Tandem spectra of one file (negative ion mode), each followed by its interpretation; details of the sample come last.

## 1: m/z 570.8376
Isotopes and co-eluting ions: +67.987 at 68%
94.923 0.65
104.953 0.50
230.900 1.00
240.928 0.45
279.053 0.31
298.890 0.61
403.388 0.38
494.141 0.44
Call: Reads as inorganic or metal-containing ion. Estimated probability 0.80. Retention time: 20.2 min. CE 25.

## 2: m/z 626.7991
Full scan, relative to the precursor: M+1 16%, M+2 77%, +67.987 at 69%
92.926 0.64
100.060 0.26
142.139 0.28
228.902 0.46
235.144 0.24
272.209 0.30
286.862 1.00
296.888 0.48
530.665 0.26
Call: Reads as inorganic or metal-containing ion. Estimated probability 0.65. Retention time: 20.2 min. CE 25.

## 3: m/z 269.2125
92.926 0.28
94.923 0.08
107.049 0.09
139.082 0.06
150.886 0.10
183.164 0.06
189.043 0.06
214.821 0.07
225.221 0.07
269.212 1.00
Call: Ion formula probably C16H29O3-. A better scan would help confirm this. The spectrum may be mixed. Retention time: 20.2 min. CE 25.

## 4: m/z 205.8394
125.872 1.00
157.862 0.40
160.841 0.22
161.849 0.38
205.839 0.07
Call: Reads as inorganic or metal-containing ion. Estimated probability 0.80. Retention time: 20.2 min. CE 25.

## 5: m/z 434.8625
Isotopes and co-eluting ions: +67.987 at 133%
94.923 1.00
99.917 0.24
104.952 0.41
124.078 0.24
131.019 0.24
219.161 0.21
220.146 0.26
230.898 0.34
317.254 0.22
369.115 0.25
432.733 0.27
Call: Reads as inorganic or metal-containing ion. A better scan would help confirm this. Estimated probability 0.78. Retention time: 20.2 min. CE 25.

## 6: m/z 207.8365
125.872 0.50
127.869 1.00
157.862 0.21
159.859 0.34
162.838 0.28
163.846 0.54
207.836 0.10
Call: Reads as inorganic or metal-containing ion. Estimated probability 0.80. Retention time: 20.3 min. CE 25.

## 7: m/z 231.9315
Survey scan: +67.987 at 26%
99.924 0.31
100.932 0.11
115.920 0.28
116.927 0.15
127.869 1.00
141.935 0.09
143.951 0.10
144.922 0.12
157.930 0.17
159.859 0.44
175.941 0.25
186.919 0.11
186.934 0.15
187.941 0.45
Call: Reads as inorganic or metal-containing ion. Estimated probability 0.80. Retention time: 20.3 min. CE 25.

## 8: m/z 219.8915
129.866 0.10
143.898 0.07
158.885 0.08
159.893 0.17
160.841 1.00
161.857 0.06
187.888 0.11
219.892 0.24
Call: Reads as inorganic or metal-containing ion. Estimated probability 0.80. Retention time: 20.3 min. CE 25.

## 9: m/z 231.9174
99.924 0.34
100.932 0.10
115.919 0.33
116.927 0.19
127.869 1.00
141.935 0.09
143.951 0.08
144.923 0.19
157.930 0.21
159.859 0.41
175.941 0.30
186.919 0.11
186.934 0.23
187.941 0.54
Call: Reads as inorganic or metal-containing ion. Estimated probability 0.80. The spectrum may be mixed. Retention time: 20.3 min. CE 25.

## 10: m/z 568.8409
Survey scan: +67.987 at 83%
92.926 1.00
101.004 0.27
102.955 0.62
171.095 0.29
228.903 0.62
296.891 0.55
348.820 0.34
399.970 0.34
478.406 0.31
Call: Reads as inorganic or metal-containing ion. Estimated probability 0.80. Retention time: 20.3 min. CE 25.

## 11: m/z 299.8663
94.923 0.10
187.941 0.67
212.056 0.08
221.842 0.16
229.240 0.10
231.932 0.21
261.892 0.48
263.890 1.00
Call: Reads as inorganic or metal-containing ion. Estimated probability 0.80. Retention time: 20.3 min. CE 25.

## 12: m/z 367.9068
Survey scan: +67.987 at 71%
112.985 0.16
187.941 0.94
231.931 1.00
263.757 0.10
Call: Reads as inorganic or metal-containing ion. Estimated probability 0.80. Retention time: 20.3 min. CE 25.

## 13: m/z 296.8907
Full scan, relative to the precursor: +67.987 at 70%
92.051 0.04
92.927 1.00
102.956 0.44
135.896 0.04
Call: Reads as inorganic or metal-containing ion. Estimated probability 0.65. Retention time: 20.4 min. CE 25.

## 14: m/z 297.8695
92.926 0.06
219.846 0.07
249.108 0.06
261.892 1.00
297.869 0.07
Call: Reads as inorganic or metal-containing ion. Estimated probability 0.80. Retention time: 20.4 min. CE 25.

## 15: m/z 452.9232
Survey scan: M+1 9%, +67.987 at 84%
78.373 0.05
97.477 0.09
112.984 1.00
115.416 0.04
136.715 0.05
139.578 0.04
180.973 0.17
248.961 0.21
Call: Reads as inorganic or metal-containing ion. Estimated probability 0.80. Retention time: 20.4 min. CE 25.

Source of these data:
Acquired on: Thermo Q Exactive Orbitrap
Preparation in this study: Cell pellets extracted with methanol-chloroform, organic phase dried and reconstituted in 50% isopropanol/acetonitrile; reversed-phase C18 UPLC (CSH), Q Exactive Orbitrap, DDA, positive and negative modes.
Sample metadata: method: negative ion mode; run type: pooled QC; sample source: Renal cancer cells (RCC4) Factor Value[Ion; chromatography: Reversed phase; ACQUITY UPLC CSH C18 (150 x 2.1mm,1.7um)
Study: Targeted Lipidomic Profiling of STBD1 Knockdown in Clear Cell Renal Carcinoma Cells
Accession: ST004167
